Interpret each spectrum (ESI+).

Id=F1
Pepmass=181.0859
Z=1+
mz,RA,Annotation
55.055,1.0,C4H7+
57.034,2.0,C3H5O+
65.039,1.6,C5H5+
67.055,1.9,C5H7+
69.034,0.7,
71.050,10.6,C4H7O+
79.055,2.9,C6H7+
81.070,0.5,
83.050,1.0,C5H7O+ (C5H6O2 lost)
91.055,1.5,C7H7+ (C3H6O3 lost)
93.034,2.0,C6H5O+ (C4H8O2 lost)
93.070,2.6,C7H9+ (C3H4O3 lost)
95.050,0.7,
95.086,2.6,C7H11+ (C3H2O3 lost)
105.070,0.7,
107.049,1.0,C7H7O+ (C3H6O2 lost)
107.086,2.0,C8H11+ (C2H2O3 lost)
109.065,0.6,
111.044,0.5,
113.024,2.1,C5H5O3+ (C5H8 lost)
116.972,1.0,
117.070,0.6,
121.029,5.5,C7H5O2+ (C3H8O lost)
121.065,1.5,C8H9O+ (C2H4O2 lost)
123.044,0.5,
123.080,1.0,C8H11O+ (C2H2O2 lost)
124.051,0.7,
127.039,0.9,C6H7O3+ (C4H6 lost)
135.044,4.4,C8H7O2+ (C2H6O lost)
135.080,3.6,C9H11O+ (CH2O2 lost)
139.039,17.7,C7H7O3+ (C3H6 lost)
145.065,0.5,
152.047,3.2,C8H8O3+•
153.054,12.7,C8H9O3+ (C2H4 lost)
163.075,19.4,C10H11O2+ (H2O lost)
181.086,100.0,precursor
$$$$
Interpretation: Ion C10H13O3+, likely [M+H]+ of C10H12O3; structure open. Elutes at 415 s.
Ranked candidates for C10H12O3 [M+H]+: 0.07 1-(2,4-Dihydroxyphenyl)-1-butanone, CCCC(=O)c1ccc(O)cc1O; 0.05 4-hydroxy-6-[(E)-pent-1-enyl]pyran-2-one, CCCC=Cc1cc(O)cc(=O)o1; 0.88 not listed

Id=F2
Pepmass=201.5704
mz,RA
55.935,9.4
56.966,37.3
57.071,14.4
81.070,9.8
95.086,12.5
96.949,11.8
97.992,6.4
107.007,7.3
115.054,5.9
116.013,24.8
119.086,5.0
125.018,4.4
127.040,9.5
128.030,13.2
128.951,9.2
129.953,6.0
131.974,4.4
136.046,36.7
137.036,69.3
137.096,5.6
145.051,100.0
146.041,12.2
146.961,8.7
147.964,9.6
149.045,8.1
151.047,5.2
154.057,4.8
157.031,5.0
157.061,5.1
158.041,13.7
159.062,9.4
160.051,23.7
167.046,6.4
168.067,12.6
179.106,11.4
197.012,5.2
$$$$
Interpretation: Unknown. Elutes at 418 s.

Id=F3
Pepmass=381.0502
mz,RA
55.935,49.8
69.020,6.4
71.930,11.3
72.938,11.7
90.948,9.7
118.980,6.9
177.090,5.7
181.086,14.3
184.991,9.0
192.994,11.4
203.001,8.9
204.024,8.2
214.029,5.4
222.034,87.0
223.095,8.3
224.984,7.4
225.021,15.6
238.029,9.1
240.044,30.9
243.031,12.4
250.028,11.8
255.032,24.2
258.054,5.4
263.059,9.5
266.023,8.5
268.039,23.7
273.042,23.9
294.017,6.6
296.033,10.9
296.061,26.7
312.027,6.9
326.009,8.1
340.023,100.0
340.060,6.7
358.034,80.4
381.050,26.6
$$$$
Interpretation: Reads as iron adduct ion (FeC15H19NO7+). Elutes at 418 s.

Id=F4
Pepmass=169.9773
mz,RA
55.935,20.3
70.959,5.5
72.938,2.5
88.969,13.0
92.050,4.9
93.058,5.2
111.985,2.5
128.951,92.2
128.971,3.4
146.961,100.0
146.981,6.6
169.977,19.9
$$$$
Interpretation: Likely inorganic or metal-containing ion. Elutes at 420 s.

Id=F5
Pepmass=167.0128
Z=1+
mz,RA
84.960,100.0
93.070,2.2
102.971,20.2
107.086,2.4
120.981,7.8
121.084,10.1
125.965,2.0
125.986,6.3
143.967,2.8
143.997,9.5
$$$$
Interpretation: Likely inorganic or metal-containing ion. Elutes at 421 s.

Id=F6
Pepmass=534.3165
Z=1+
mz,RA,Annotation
57.071,3.1,C4H9+
60.081,4.0,C3H10N+
62.061,6.1,C2H8NO+
67.055,3.0,C5H7+
69.034,4.5,C4H5O+
71.086,2.4,C5H11+
81.034,3.9,C5H5O+
81.070,2.5,C6H9+
83.086,2.8,C6H11+
85.029,7.8,C4H5O2+
86.061,5.5,C4H8NO+
86.097,13.8,C5H12N+
96.045,2.4,
98.984,4.4,
104.107,59.1,C5H14NO+
109.029,6.5,C6H5O2+
110.060,2.3,
124.016,4.2,
127.039,8.7,C6H7O3+
142.026,2.5,
144.066,2.6,C6H10NO3+
145.049,2.3,
146.982,15.6,C2H5NaO4P+
158.976,2.5,
162.076,8.3,C6H12NO4+
243.026,3.1,C4H13NaO8P+
268.058,2.2,
286.068,4.1,
351.249,9.3,
475.242,23.4,
479.188,5.4,
479.523,39.3,
479.857,35.1,
480.192,11.1,
480.524,4.0,
534.316,100.0,precursor
$$$$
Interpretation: A weak lead: LPC 16:0;O, C24H50NO8P, [M+Na]+. This scan alone may not settle the call. Elutes at 421 s.

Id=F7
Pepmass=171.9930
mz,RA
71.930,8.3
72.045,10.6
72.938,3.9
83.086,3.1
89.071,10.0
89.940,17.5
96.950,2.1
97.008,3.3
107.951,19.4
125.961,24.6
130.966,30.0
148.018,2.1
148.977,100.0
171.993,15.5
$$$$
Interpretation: Reads as iron adduct ion (FeC4H8N2O2+). Elutes at 424 s.

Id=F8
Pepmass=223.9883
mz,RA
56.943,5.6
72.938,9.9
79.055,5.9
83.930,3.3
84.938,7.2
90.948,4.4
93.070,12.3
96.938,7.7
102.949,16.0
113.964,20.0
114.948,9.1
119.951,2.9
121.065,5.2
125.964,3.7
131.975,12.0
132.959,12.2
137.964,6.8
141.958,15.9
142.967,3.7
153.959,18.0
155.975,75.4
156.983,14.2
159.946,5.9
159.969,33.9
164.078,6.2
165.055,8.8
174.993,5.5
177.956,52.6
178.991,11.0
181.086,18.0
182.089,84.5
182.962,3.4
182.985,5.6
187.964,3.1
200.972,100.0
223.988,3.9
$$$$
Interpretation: Likely inorganic or metal-containing ion. Elutes at 424 s.

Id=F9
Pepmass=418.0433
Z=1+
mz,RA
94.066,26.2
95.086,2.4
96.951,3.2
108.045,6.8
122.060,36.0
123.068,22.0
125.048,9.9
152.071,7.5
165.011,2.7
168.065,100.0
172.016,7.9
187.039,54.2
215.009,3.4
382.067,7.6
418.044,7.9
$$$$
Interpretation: Ion C16H15ClF2N3O4S+, likely [M+H]+ of C16H14ClF2N3O4S; structure open. Elutes at 426 s.

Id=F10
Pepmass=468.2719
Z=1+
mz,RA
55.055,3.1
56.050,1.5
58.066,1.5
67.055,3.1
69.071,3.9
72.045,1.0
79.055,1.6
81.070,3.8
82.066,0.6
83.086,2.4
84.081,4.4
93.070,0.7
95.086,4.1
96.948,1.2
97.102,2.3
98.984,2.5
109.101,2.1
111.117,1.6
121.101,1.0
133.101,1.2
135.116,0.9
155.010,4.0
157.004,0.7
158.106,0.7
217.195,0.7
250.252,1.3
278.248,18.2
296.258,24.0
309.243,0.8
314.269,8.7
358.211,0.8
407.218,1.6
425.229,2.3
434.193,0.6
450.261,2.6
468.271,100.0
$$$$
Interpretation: By mass alone: 111.117 C8H15+, 109.101 C8H13+, 97.102 C7H13+, 95.086 C7H11+, 84.081 C5H10N+, 83.086 C6H11+, 81.070 C6H9+, 79.055 C6H7+, 58.066 C3H8N+. Elutes at 427 s.

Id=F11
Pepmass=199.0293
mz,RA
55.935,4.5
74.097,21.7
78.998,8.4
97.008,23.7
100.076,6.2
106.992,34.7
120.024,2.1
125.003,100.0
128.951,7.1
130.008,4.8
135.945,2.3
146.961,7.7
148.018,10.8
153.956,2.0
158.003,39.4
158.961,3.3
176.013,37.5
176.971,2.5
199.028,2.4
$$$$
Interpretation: Not annotated. Elutes at 428 s.

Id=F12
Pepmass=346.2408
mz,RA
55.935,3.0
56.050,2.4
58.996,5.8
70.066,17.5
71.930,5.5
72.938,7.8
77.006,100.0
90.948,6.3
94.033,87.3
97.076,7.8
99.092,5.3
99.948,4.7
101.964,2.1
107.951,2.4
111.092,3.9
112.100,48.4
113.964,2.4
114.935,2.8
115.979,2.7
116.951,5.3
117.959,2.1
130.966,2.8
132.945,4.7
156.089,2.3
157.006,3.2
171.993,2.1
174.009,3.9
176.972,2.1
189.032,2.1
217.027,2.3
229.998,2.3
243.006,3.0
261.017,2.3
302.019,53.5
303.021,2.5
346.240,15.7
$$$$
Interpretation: By mass alone: 99.092 C5H11N2+, 97.076 C5H9N2+, 70.066 C4H8N+. Elutes at 428 s.

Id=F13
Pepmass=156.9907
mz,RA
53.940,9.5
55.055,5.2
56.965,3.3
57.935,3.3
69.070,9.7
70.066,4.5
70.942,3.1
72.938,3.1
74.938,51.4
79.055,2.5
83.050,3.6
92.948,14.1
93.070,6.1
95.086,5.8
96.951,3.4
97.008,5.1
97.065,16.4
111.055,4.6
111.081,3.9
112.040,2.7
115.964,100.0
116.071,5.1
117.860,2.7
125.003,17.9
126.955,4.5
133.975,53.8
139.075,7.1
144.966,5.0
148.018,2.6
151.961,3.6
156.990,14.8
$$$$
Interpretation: Likely inorganic or metal-containing ion. Elutes at 429 s.

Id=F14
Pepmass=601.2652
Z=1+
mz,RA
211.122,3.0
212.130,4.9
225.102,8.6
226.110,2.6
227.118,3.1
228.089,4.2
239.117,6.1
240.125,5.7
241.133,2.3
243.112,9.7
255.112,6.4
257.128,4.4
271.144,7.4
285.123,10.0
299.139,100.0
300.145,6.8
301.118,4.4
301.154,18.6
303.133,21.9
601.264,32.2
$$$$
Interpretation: The ion is C33H37N4O7+. Elutes at 430 s.

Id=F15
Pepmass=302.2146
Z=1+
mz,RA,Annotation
55.055,21.5,C4H7+
57.071,7.2,C4H9+
67.055,44.5,C5H7+
69.071,33.6,C5H9+
71.050,8.5,C4H7O+
71.086,4.3,C5H11+
79.055,9.5,C6H7+
81.070,76.4,C6H9+
83.086,24.3,C6H11+
85.065,6.0,C5H9O+
91.055,12.5,C7H7+
93.070,15.7,C7H9+
95.086,77.2,C7H11+
97.102,15.4,C7H13+
105.070,9.3,C8H9+
107.086,15.7,C8H11+
109.101,55.0,C8H13+
119.086,19.6,C9H11+
121.101,8.9,C9H13+
123.081,7.0,C8H11O+
123.117,17.9,C9H15+
133.101,23.8,C10H13+
135.117,4.9,C10H15+
137.096,7.6,C9H13O+
147.117,11.3,C11H15+
149.133,5.5,C11H17+
151.112,5.6,C10H15O+
161.132,7.3,C12H17+
163.148,11.7,C12H19+
165.164,99.0,C12H21+
189.164,61.8,C14H21+
207.174,58.2,C14H23O+ (C2H9NOS lost)
225.185,12.0,C14H25O2+ (C2H7NS lost)
227.220,4.7,
285.188,100.0,
302.215,35.6,precursor
$$$$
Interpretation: Best ion formula, uncertain: C16H32NO2S+. Elutes at 432 s.

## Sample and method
Organism: Homo sapiens
Study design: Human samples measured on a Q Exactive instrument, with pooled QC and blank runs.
This injection: method: Q Exactive
Title: data grenoble-08-06-2020-blabla
